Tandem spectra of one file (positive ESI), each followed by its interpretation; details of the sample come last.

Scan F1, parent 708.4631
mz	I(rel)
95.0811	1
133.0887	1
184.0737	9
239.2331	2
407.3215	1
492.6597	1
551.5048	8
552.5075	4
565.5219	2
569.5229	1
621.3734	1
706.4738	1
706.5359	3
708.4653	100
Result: Ion formula probably C39H67NO8P+. This scan alone may not settle the call. Retention time: 623 s.

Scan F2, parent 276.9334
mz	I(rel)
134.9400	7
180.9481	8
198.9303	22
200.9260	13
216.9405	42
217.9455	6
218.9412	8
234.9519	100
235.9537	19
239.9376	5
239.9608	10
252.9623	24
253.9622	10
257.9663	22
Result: Reads as inorganic or metal-containing ion. Retention time: 396 s.

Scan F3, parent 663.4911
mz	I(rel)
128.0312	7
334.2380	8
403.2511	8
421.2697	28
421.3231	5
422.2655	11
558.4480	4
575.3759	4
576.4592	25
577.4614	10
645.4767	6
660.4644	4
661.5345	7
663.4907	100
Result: [M+Na]+ of C36H68N2O7; a weak lead is Topostin D (D640), CCCCCCCCCCCCCC(CC(=O)NCC(=O)NC(CO)C(=O)O)OC(=O)CCCCCCCCCCCC(C)C or something close to it. Retention time: 744 s.
Peaks: m/z 128.0312 C3H7NNaO3+ | m/z 421.2697 C21H38N2NaO5+ | m/z 645.4767 C36H66N2NaO6+ (H2O lost) | m/z 663.4907 precursor
Candidates for C36H68N2O7 [M+Na]+, with the chance of each: 30% CC(C)CCCCCCCCCCCC(=O)OC(CCCCCCCCCCC(C)C)CC(=O)NCC(=O)NC(CO)C(=O)O | 11% Topostin D (D640), CCCCCCCCCCCCCC(CC(=O)NCC(=O)NC(CO)C(=O)O)OC(=O)CCCCCCCCCCCC(C)C | 4% NAGlySer 15:0/16:0, CCCCCCCCCCCCCCC(=O)OC(CCCCCCCC)CCCCCCC(=O)NCC(=O)NC(CO)C(=O)O | 3% CC(C)CCCCCCCCCCCC(CC(=O)NCC(=O)NC(CO)C(=O)O)OC(=O)CCCCCCCCCCC(C)C (in silico) | 52% something else

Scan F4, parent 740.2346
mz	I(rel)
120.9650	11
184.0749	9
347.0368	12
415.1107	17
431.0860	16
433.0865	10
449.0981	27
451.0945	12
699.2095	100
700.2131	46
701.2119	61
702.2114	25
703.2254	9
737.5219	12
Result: Formula candidates: C40H38NO13+ 0.10. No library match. Retention time: 702 s.

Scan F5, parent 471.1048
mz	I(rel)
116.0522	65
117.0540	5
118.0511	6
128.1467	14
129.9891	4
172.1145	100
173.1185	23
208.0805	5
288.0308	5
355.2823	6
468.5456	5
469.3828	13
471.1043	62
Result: Reads as aluminium adduct ion (AlC17H25O12Na+). Retention time: 698 s.

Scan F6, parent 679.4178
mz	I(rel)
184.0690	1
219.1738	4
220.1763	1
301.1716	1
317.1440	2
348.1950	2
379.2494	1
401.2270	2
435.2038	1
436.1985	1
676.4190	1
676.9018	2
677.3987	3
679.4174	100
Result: Ion formula C39H60NaO8+; adduct and structure open. This ion alone may not settle the call. Retention time: 569 s.

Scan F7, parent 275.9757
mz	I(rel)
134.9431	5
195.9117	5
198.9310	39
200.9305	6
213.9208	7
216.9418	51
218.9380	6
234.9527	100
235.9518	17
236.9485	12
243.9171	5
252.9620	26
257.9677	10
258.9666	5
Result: Reads as inorganic or metal-containing ion. Retention time: 787 s.

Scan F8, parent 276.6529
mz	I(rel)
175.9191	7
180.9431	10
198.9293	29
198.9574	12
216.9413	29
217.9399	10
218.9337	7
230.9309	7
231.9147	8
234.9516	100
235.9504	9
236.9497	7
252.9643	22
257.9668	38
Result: Reads as inorganic or metal-containing ion. Retention time: 400 s.

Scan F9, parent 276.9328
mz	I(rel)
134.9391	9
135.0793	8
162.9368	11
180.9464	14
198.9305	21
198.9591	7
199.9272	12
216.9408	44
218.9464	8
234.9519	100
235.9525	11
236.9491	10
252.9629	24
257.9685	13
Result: Reads as inorganic or metal-containing ion. Retention time: 367 s.

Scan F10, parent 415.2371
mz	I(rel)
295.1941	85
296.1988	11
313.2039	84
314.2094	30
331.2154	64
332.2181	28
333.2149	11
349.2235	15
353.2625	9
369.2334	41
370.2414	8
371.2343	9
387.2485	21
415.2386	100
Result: Mass differences fit CH2O2 to 369.2334. Formula candidates: C19H35N4O4S+ 0.13. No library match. Retention time: 540 s.

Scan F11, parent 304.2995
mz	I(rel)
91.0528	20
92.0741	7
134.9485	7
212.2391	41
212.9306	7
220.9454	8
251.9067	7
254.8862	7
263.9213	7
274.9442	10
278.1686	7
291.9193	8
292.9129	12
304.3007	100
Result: Ion formula C21H38N+; adduct and structure open. Retention time: 400 s.

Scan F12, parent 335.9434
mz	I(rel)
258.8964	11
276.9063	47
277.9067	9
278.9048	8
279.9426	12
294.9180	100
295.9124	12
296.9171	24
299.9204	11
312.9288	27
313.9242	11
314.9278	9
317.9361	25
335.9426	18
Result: Reads as inorganic or metal-containing ion. Retention time: 775 s.

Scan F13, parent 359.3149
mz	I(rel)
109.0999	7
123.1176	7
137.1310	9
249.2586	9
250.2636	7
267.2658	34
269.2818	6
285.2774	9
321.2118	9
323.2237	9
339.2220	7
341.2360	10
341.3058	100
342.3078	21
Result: A weak lead: MG 18:0, C21H42O4, [M+H]+. Retention time: 602 s.
Peaks: m/z 109.0999 C8H13+ | m/z 123.1176 C9H15+ | m/z 137.1310 C10H17+ | m/z 249.2586 C18H33+ | m/z 267.2658 C18H35O+ (C3H8O3 lost) | m/z 269.2818 C18H37O+ (C3H6O3 lost) | m/z 285.2774 C18H37O2+ (C3H6O2 lost) | m/z 341.3058 C21H41O3+ (H2O lost)

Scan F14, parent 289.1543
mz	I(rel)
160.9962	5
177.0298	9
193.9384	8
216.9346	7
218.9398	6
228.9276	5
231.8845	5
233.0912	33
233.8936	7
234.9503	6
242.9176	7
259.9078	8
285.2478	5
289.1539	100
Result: Ion formula probably C12H27NaO4P+. This scan alone may not settle the call. Retention time: 388 s.

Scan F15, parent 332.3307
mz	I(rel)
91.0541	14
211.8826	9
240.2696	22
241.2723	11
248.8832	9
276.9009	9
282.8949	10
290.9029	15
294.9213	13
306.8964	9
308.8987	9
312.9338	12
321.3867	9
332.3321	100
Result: Likely Benzyl-dimethyl-tetradecylammonium, CCCCCCCCCCCCCC[N+](C)(C)Cc1ccccc1 or a close isomer (C23H42N, [M]+). Retention time: 477 s.

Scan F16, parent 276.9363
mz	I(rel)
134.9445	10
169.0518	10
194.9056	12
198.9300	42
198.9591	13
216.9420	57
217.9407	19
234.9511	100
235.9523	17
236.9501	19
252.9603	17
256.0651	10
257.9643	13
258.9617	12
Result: Reads as inorganic or metal-containing ion. Retention time: 372 s.

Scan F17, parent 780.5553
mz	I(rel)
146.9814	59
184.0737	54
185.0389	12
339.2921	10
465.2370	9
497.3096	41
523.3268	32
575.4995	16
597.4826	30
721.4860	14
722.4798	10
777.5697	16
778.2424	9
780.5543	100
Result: Ion formula probably C44H79NO8P+. Retention time: 687 s.

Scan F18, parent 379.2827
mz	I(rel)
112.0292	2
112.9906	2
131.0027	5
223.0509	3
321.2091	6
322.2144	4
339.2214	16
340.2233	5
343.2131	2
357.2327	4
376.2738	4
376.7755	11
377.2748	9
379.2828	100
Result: Ion formula C21H40NaO4+; adduct and structure open. This ion alone may not settle the call. Retention time: 570 s.

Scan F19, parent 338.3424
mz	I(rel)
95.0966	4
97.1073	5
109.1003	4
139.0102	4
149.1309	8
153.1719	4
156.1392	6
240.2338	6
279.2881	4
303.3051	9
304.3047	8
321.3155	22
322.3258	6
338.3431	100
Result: A weak lead: FA 22:1 amide, C22H43NO, [M+H]+. Retention time: 663 s.
Peaks: m/z 109.1003 C8H13+ | m/z 156.1392 C9H18NO+ | m/z 240.2338 C15H30NO+ (C7H14 lost) | m/z 303.3051 C22H39+ (H2O + NH3 lost) | m/z 321.3155 C22H41O+ (NH3 lost) | m/z 338.3431 precursor

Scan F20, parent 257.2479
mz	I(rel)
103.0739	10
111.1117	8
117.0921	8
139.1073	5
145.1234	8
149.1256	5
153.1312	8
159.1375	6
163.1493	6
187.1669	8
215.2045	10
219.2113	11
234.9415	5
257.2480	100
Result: Ion formula C16H33O2+; adduct and structure open. Retention time: 593 s.

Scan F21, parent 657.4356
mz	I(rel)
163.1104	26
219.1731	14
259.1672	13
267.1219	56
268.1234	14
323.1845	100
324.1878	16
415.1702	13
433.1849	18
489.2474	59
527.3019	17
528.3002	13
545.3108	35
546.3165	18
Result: Tentatively CC(C)(C)c1cc(CCC(=O)OCC(CO)(CO)COC(=O)CCc2cc(C(C)(C)C)c(O)c(C(C)(C)C)c2)cc(C(C)(C)C)c1O (C39H60O8, [M+H]+). This scan alone may not settle the call. Retention time: 568 s.
Peaks: m/z 163.1104 C11H15O+ | m/z 219.1731 C15H23O+ | m/z 259.1672 C17H23O2+ | m/z 267.1219 C14H19O5+ | m/z 323.1845 C18H27O5+ | m/z 433.1849 C23H29O8+ | m/z 489.2474 C27H37O8+ | m/z 527.3019 C31H43O7+ | m/z 545.3108 C31H45O8+
Candidates for C39H60O8 [M+H]+, with the chance of each: 56% CC(C)(C)c1cc(CCC(=O)OCC(CO)(CO)COC(=O)CCc2cc(C(C)(C)C)c(O)c(C(C)(C)C)c2)cc(C(C)(C)C)c1O | 5% CC(C)(C)c1cc(CCC(=O)OCC(C)(COC(=O)CCc2cc(C(C)(C)C)c(O)c(C(C)(C)C)c2)C(O)O)cc(C(C)(C)C)c1O | 39% something else

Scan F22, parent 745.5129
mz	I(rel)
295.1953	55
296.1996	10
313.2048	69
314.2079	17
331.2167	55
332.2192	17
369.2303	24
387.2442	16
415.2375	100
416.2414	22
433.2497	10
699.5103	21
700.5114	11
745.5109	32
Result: Mass differences fit CH2O2 to 699.5103. Formula candidates: C46H69N2O6+ 0.11. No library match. Retention time: 543 s.

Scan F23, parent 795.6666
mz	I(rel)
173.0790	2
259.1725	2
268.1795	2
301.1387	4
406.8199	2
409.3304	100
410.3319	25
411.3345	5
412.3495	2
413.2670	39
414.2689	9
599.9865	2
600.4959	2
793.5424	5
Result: Ion formula probably C46H92NaO8+. Retention time: 661 s.

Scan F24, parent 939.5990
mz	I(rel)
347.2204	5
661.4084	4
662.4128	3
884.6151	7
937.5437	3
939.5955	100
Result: Tentatively CC(C)(C)c1cc(CCC(=O)OCC(CO)(COC(=O)CCc2cc(C(C)(C)C)c(O)c(C(C)(C)C)c2)COC(=O)CCc2cc(C(C)(C)C)c(O)c(C(C)(C)C)c2)cc(C(C)(C)C)c1O (C56H84O10, [M+Na]+). This scan alone may not settle the call. Retention time: 689 s.
Candidates for C56H84O10 [M+Na]+, with the chance of each: 51% CC(C)(C)c1cc(CCC(=O)OCC(CO)(COC(=O)CCc2cc(C(C)(C)C)c(O)c(C(C)(C)C)c2)COC(=O)CCc2cc(C(C)(C)C)c(O)c(C(C)(C)C)c2)cc(C(C)(C)C)c1O | 49% something else

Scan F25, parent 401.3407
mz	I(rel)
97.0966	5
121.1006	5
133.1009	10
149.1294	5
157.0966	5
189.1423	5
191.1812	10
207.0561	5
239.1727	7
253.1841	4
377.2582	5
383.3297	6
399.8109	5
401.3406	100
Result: C27H45O2+; most likely C27H44O2 as [M+H]+. No structure assigned. Retention time: 638 s.

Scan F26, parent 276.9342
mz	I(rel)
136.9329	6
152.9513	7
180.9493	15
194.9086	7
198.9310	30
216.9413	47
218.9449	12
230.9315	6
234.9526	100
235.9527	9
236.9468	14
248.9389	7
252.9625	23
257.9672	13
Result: Reads as inorganic or metal-containing ion. Retention time: 419 s.

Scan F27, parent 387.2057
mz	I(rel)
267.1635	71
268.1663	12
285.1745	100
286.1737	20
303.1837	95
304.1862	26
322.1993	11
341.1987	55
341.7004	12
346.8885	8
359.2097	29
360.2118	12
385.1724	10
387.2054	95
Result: Mass differences fit CO to 359.2097, CH2O2 to 341.1987. Formula candidates: C17H31N4O4S+ 0.11. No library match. Retention time: 483 s.

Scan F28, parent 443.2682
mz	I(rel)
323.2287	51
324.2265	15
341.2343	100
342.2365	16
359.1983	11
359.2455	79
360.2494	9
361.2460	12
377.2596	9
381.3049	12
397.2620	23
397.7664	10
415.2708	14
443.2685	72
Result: Mass differences fit CO to 415.2708, CH2O2 to 397.2620. Formula candidates: C21H39N4O4S+ 0.17. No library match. Retention time: 599 s.

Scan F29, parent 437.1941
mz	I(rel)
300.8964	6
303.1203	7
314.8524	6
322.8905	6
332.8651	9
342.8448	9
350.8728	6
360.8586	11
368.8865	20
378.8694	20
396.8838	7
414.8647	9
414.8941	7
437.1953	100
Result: Ion formula probably C24H30NaO6+. This ion alone may not settle the call. Retention time: 358 s.

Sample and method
Mass spectrometer: maXis
Sample metadata: clinical group: chronic periodontitis; time: baseline (visit 1); method: C18 reversed-phase UPLC, maXis Q-TOF, positive ESI
Study: Periodontitis
Tags: periodontitis
